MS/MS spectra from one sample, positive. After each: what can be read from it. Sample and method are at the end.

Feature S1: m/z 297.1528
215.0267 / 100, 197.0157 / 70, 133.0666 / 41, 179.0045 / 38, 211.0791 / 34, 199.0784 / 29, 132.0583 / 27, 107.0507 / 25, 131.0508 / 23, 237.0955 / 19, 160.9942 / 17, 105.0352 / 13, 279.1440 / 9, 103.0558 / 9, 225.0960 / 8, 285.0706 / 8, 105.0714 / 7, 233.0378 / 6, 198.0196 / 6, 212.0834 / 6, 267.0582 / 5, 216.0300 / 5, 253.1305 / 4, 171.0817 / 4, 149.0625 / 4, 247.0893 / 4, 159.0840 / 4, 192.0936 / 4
Likely metal adduct ion. A better scan would help confirm this. It comes off at 3.7 min.

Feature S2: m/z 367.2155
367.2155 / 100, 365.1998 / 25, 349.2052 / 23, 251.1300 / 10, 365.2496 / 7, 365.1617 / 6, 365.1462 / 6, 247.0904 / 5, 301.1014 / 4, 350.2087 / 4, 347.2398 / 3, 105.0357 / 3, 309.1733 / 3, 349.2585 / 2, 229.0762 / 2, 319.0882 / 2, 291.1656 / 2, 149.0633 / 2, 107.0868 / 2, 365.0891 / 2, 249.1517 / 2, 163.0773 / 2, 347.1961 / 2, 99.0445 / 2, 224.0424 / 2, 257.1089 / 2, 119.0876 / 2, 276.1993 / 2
Losses from the precursor: H2O to 349.2052. By mass alone: 107.0868 C8H11+. Formula candidates: C17H35O6S+ (58% of fragment height). Top candidate: [M+H]+ of C17H34O6S. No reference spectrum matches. It comes off at 3.8 min.

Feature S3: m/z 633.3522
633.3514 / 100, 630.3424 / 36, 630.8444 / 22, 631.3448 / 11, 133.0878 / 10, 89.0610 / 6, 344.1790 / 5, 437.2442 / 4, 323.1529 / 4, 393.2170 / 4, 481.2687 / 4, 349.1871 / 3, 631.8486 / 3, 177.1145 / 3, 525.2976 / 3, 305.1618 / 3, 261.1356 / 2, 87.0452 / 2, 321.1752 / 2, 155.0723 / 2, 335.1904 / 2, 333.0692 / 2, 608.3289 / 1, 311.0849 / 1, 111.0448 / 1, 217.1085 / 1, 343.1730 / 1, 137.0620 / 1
By mass alone: 89.0610 C4H9O2+, 87.0452 C4H7O2+. Possible markers: 89.0610 (polyethylene glycol unit). No confident formula. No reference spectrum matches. It comes off at 3.8 min.

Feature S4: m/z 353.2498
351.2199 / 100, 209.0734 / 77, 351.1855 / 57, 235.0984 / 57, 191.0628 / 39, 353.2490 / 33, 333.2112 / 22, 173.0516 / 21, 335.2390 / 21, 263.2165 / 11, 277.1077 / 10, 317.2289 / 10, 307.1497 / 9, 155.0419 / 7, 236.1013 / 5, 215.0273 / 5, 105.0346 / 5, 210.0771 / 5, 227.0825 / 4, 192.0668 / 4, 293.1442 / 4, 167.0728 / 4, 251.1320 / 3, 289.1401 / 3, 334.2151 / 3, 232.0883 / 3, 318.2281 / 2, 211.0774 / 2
Losses from the precursor: H2O to 335.2390. Ion formula probably C24H33O2+. This spectrum alone may not be enough to confirm it. Some main peaks are unassigned, so the spectrum may be mixed. It comes off at 3.8 min.

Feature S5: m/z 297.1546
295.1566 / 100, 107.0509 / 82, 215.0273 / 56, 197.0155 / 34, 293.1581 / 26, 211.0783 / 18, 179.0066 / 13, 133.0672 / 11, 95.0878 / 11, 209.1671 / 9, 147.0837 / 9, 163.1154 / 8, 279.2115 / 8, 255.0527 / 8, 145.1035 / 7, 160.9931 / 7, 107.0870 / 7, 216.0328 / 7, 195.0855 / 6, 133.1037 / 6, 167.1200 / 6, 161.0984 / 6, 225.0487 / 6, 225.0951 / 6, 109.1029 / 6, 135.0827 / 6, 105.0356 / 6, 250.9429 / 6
By mass alone: 167.1200 C9H15N2O+, 109.1029 C8H13+, 107.0870 C8H11+. No confident formula. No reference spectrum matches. It comes off at 3.9 min.

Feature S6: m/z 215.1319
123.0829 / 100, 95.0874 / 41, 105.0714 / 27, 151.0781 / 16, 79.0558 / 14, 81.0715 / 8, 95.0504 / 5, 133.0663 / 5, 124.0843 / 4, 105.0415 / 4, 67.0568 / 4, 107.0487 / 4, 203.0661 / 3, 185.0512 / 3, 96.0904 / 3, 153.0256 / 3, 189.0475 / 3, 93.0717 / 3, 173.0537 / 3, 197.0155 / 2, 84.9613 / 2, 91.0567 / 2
By mass alone: 95.0874 C7H11+, 81.0715 C6H9+, 79.0558 C6H7+. No confident formula. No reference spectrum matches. It comes off at 3.9 min.

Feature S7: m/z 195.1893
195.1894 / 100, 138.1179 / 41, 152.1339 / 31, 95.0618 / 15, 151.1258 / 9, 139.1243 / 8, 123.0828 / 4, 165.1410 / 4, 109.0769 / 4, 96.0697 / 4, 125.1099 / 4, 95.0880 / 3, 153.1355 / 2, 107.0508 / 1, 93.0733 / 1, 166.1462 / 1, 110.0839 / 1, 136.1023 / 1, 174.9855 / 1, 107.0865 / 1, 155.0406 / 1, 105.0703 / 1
By mass alone: 95.0618 C5H7N2+. No confident formula. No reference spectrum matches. It comes off at 4.0 min.

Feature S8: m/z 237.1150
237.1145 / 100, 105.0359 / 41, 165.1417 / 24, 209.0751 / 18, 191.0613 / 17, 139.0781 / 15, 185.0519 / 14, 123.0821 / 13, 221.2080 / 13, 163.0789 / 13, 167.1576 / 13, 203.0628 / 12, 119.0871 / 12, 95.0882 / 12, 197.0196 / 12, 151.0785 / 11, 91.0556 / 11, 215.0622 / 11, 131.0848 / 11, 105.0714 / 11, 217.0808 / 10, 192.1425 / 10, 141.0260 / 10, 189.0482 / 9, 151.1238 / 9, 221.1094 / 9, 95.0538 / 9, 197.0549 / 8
Losses from the precursor: C5H8O4 to 105.0714, C6H10O4 to 91.0556. Ion formula probably C13H17O4+. A better scan would help confirm this. Some main peaks are unassigned, so the spectrum may be mixed. It comes off at 4.0 min.

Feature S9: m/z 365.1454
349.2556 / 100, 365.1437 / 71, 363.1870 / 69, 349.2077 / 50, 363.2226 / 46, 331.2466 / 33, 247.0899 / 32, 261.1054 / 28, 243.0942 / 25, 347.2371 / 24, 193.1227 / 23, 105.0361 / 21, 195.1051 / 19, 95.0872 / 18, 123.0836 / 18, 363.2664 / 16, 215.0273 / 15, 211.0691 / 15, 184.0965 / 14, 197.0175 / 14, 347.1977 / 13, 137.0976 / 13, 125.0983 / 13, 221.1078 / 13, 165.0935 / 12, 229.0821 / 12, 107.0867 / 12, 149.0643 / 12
Ion formula probably C19H22N2NaO4+. This ion alone may not settle the call. It comes off at 4.0 min.

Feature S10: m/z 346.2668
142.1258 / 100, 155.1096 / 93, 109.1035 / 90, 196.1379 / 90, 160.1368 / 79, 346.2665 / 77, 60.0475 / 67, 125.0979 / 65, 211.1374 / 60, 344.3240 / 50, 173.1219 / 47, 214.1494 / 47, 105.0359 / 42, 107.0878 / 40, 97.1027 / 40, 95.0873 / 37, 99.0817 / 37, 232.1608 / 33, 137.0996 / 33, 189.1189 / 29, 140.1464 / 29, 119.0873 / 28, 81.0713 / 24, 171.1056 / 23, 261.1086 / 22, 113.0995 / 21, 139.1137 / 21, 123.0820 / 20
By mass alone: 139.1137 C9H15O+, 125.0979 C8H13O+, 97.1027 C7H13+, 95.0873 C7H11+, 81.0713 C6H9+. No confident formula. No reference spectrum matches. It comes off at 4.0 min.

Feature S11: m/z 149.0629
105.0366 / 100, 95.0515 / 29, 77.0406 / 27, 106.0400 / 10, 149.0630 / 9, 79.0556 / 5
By mass alone: 79.0556 C6H7+. Formula candidates: C6H13O2S+ (67% of fragment height). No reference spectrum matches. It comes off at 4.0 min.

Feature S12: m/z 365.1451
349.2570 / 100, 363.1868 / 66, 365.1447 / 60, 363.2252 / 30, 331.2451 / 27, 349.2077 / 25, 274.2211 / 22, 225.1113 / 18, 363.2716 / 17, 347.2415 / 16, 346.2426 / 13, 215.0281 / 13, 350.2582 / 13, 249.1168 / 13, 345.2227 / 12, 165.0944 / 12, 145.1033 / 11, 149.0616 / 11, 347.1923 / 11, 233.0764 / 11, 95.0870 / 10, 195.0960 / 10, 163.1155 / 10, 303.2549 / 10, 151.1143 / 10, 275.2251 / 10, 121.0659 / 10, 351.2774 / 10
Ion formula probably C19H22N2NaO4+. This ion alone may not settle the call. It comes off at 4.1 min.

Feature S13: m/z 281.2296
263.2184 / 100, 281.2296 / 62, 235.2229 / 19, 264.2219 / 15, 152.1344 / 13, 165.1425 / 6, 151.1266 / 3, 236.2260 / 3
Losses from the precursor: H2O to 263.2184, CH2O2 to 235.2229. No confident formula. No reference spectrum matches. It comes off at 4.1 min.

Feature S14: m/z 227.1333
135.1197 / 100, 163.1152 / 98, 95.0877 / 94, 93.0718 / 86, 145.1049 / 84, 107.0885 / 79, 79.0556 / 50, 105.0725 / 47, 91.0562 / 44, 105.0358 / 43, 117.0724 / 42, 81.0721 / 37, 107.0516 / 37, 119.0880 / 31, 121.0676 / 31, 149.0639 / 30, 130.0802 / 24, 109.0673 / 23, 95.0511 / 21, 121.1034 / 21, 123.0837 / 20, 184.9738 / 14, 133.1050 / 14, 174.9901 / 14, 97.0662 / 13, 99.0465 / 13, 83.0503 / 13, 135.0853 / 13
By mass alone: 93.0718 C7H9+, 79.0556 C6H7+. No confident formula. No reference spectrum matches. It comes off at 4.1 min.

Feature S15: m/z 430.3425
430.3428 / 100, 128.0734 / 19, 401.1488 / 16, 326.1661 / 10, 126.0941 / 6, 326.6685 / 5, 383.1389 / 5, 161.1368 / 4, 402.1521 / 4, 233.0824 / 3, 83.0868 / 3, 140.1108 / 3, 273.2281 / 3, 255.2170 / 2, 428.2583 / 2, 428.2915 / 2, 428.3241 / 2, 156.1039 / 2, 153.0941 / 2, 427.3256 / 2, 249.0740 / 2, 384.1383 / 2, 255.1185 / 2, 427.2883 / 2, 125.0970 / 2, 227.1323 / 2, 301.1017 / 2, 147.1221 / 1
By mass alone: 156.1039 C8H14NO2+, 83.0868 C6H11+. No confident formula. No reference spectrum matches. It comes off at 4.1 min.

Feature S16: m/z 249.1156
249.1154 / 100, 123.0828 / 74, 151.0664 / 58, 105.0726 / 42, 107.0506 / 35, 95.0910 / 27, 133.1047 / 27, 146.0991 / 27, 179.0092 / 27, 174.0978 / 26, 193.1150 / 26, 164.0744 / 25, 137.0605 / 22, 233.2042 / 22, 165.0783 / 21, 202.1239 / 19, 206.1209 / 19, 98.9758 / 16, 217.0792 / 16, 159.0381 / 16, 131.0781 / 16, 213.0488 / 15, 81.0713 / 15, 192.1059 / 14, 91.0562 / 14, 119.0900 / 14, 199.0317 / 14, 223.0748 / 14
By mass alone: 81.0713 C6H9+. No confident formula. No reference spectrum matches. It comes off at 4.1 min.

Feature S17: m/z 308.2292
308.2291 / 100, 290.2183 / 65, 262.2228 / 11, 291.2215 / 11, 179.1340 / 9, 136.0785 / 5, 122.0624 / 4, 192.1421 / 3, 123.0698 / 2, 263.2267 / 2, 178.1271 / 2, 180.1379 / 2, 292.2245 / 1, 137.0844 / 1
Losses from the precursor: H2O to 290.2183, CH2O2 to 262.2228. No confident formula. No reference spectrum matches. It comes off at 4.2 min.

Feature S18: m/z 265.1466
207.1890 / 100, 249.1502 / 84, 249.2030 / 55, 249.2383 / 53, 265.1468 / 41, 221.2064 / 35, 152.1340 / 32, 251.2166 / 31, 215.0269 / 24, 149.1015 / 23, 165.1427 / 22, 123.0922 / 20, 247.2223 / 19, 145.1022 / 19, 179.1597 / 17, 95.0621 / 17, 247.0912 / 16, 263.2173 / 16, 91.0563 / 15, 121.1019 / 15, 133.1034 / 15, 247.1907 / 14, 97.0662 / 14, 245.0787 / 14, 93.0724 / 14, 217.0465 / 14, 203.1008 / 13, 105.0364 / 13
Losses from the precursor: C5H8O4 to 133.1034. Ion formula probably C15H21O4+. A better scan would help confirm this. Some main peaks are unassigned, so the spectrum may be mixed. It comes off at 4.2 min.

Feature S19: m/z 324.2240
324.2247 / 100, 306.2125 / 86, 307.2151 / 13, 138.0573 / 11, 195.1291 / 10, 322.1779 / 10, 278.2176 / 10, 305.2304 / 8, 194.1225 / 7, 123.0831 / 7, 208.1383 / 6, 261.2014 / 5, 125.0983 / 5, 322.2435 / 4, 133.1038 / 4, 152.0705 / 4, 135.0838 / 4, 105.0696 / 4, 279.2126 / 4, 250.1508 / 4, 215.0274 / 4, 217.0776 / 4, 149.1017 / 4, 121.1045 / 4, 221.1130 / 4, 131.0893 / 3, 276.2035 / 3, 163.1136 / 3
Losses from the precursor: H2O to 306.2125, CH2O2 to 278.2176. No confident formula. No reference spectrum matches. It comes off at 4.3 min.

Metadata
Source: Homo sapiens
Acquired on: impact
Sample: method: C18 RP-UHPLC, positive mode, Bruker Maxis Impact; material: Urine
Dataset: SEED - Disease-associated microbial species, for disease diagnosis and preventionof Type I diabetes
